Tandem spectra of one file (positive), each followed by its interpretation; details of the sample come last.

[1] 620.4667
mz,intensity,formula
175.1487,7,C13H19+
176.1685,5,
187.1473,7,C14H19+
188.1541,5,
193.1222,15,C12H17O2+
201.1642,5,C15H21+
205.1218,17,C13H17O2+
207.1358,13,
237.1102,6,
257.2267,100,C19H29+
258.2274,14,
285.2190,10,
301.2115,5,
302.2253,7,
303.2307,77,C20H31O2+
304.2293,7,
449.3584,10,
477.9877,6,
Result: Best ion formula, uncertain: C40H62NO4+. A better scan would help confirm this. RT = 606 s

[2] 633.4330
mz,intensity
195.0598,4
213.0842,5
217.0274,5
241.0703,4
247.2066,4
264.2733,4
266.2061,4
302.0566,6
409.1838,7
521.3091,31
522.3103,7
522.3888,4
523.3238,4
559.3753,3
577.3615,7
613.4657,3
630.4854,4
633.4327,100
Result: Ion C35H62NaO8+, likely [M+Na]+ of C35H62O8; structure open. RT = 614 s

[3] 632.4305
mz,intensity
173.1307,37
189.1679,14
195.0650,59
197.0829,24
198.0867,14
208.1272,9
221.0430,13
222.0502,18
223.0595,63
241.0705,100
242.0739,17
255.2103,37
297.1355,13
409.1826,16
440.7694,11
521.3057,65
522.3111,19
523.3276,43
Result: Best ion formula, uncertain: C40H58NO5+. A better scan would help confirm this. RT = 610 s

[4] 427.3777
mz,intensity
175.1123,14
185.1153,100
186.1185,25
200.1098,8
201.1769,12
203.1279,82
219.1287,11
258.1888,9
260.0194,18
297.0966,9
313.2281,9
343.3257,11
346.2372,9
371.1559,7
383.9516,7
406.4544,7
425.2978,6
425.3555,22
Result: Ion C26H51O4+, likely [M+H]+ of C26H50O4; structure open. Much of the strong signal is not assigned to this ion. RT = 605 s

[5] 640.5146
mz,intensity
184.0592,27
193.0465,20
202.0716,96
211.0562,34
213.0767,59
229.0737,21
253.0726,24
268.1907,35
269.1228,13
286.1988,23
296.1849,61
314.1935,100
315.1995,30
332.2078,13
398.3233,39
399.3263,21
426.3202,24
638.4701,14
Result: Best ion formula, uncertain: C37H70NO7+. A better scan would help confirm this. RT = 617 s

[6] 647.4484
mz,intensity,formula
211.0591,16,C10H11O5+
213.0733,13,C8H14NaO5+
325.1974,4,C16H30NaO5+
363.1769,3,C18H28NaO6+
378.2264,3,
423.1971,7,C20H32NaO8+
474.2963,5,C26H43NaO6+•
475.3039,17,C26H44NaO6+
476.3043,5,
477.3235,3,
535.3241,35,C28H48NaO8+
536.3253,10,
537.3334,6,
587.4280,21,C34H60NaO6+ (C2H4O2 lost)
588.4261,7,
589.4427,4,C34H62NaO6+ (C2H2O2 lost)
645.4589,3,
647.4485,100,C36H64NaO8+ precursor
Result: Ion C36H64NaO8+, likely [M+Na]+ of C36H64O8; structure open. RT = 624 s

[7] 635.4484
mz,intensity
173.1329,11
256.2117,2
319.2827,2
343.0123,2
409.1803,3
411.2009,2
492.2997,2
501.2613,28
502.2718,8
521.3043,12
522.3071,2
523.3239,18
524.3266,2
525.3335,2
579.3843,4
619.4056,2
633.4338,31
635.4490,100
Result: Best ion formula, uncertain: C35H64NaO8+. Another ion of the same compound would help confirm this. RT = 609 s

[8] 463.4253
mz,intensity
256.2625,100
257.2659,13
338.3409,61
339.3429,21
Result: Formula candidates: C29H55N2O2+, score 0.50. RT = 603 s

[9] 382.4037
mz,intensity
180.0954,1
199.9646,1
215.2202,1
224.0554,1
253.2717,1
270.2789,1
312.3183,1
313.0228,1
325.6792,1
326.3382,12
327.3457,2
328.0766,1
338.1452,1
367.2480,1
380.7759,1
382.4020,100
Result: Composition C25H52NO+; not identified further. A better scan would help confirm this. RT = 627 s

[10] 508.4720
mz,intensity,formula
224.2374,100,C15H30N+
225.2441,7,
237.1472,4,
255.2664,5,
265.7914,4,
268.2599,4,
270.2397,16,
271.2704,5,
275.0874,4,
286.2120,5,
294.0897,4,
300.2497,4,
336.8114,4,
342.2744,13,
344.2942,5,
437.4200,4,
471.4631,6,
506.5474,4,
Result: Tentatively the lipid Cer 32:2;O2 (C32H61NO3, [M+H]+). RT = 625 s

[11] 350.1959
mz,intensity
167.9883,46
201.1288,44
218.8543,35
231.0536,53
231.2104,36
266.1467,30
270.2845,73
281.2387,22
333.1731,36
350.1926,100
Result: Best ion formula, uncertain: C20H32NS2+. A better scan would help confirm this. RT = 596 s

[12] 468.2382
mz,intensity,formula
175.1125,4,C12H15O+
189.1316,8,
191.1449,36,
217.1580,9,C15H21O+
221.1100,4,
221.2256,4,
245.1898,32,C17H25O+
247.2012,4,
294.2779,5,
299.2518,5,
300.0449,6,
316.0808,5,C16H14NO6+
319.2646,4,
356.1139,100,C19H18NO6+
357.1192,27,
358.1104,8,
369.1343,5,C21H21O6+ (C6H13N lost)
448.4440,5,
Result: Best ion formula, uncertain: C27H34NO6+. A better scan would help confirm this. RT = 594 s

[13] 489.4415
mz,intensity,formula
182.1681,4,
182.1907,9,C12H24N+
189.0965,4,
213.0470,4,
226.2198,4,
234.2260,4,
247.2449,5,
252.2313,11,C16H30NO+
265.2565,5,
282.2810,19,
283.2788,7,
284.2952,100,C18H38NO+
285.3030,7,
364.3564,94,C24H46NO+
365.3550,18,
420.4207,51,C28H54NO+ (C3H3NO lost)
421.4198,16,
422.4233,5,
Result: Best ion formula, uncertain: C31H57N2O2+. A better scan would help confirm this. RT = 608 s

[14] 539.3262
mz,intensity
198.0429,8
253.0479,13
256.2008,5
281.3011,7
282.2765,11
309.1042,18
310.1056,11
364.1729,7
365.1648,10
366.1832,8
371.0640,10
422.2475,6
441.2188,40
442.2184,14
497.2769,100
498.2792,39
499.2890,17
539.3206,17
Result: Composition C31H49NaO4P+; not identified further. Another ion of the same compound would help confirm this. RT = 590 s

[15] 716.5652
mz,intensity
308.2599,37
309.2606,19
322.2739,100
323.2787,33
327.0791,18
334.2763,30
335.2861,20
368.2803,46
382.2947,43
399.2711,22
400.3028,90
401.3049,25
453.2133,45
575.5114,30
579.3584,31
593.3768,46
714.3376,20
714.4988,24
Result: Composition C40H78NO9+; not identified further. A better scan would help confirm this. RT = 596 s

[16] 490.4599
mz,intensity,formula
182.1927,11,
247.2381,3,
252.2333,14,
265.2510,5,
282.2811,3,
284.2940,100,C18H38NO+
285.2976,23,
364.3586,39,C24H46NO+
365.3611,6,
420.4213,40,C28H54NO+ (C4H6O lost)
421.4232,23,
422.4210,4,
490.4581,7,C32H60NO2+ precursor
Result: Best ion formula, uncertain: C32H60NO2+. A better scan would help confirm this. RT = 609 s

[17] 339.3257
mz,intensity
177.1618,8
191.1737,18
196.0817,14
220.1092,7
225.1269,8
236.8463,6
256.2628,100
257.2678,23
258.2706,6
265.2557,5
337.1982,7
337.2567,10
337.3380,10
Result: Best ion formula, uncertain: C22H43O2+. A better scan would help confirm this. Much of the strong signal is not assigned to this ion. RT = 613 s

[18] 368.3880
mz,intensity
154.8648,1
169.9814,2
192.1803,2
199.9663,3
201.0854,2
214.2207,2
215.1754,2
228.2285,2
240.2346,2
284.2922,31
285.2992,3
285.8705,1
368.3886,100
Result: Composition C24H50NO+; not identified further. A better scan would help confirm this. RT = 621 s

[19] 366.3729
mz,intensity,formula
199.9648,5,
282.2776,7,C18H36NO+ (C6H12 lost)
284.2950,100,C18H38NO+ (C6H10 lost)
285.2938,22,
312.3250,4,C20H42NO+ (C4H6 lost)
366.3726,22,C24H48NO+ precursor
Result: Ion C24H48NO+, likely [M+H]+ of C24H47NO; structure open. A better scan would help confirm this. RT = 595 s.
Ranked candidates for C24H47NO [M+H]+: N-cyclohexyloctadecanamide, CCCCCCCCCCCCCCCCCC(=O)NC1CCCCC1 (23%) | none of these (77%)

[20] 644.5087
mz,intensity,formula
177.0554,3,
193.0507,28,
194.0525,5,
195.0667,7,
196.0712,3,
211.0612,14,
212.0655,5,
213.0762,100,C10H13O5+
214.0784,16,
215.0487,5,
229.0724,4,
231.0890,11,C13H13NO3+•
532.3541,3,
535.3223,18,
536.3262,5,
Result: Tentatively the lipid HexCer 30:1;O2 (C36H69NO8, [M+H]+). A better scan would help confirm this. RT = 620 s

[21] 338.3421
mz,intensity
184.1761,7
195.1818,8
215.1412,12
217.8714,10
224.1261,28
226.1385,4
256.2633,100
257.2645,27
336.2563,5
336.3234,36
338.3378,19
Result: Composition C22H44NO+; not identified further. A better scan would help confirm this. RT = 616 s

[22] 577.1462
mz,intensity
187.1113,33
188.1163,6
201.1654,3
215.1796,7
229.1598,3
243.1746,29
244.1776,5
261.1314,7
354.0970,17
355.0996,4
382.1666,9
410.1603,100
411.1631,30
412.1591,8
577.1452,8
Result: Formula candidates: C24H30N2NaO11S+, score 0.12. RT = 611 s

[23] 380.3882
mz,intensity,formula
199.9645,18,
298.3098,100,C19H40NO+ (C6H10 lost)
299.3128,20,
380.3894,16,C25H50NO+ precursor
Result: Ion C25H50NO+, likely [M+H]+ of C25H49NO; structure open. RT = 596 s

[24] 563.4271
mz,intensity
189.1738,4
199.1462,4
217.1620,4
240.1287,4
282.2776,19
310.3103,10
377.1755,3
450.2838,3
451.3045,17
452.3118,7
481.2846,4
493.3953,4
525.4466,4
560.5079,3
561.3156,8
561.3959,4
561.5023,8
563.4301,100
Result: Best ion formula, uncertain: C32H60NaO6+. RT = 629 s

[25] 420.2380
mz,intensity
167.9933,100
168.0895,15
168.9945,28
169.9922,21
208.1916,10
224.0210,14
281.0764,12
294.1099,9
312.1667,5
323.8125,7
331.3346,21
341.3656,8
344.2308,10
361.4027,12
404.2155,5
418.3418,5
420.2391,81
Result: Best ion formula, uncertain: C24H38NOS2+. A better scan would help confirm this. RT = 608 s

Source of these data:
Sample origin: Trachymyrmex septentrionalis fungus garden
Mass spectrometer: maXis
Study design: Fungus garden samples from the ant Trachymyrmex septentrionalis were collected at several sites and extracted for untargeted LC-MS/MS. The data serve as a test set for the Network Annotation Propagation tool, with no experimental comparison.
Material: fungus garden
Extract: dichloromethane/methanol
Method: C18 reversed phase, ESI, maXis Q-TOF
Dataset: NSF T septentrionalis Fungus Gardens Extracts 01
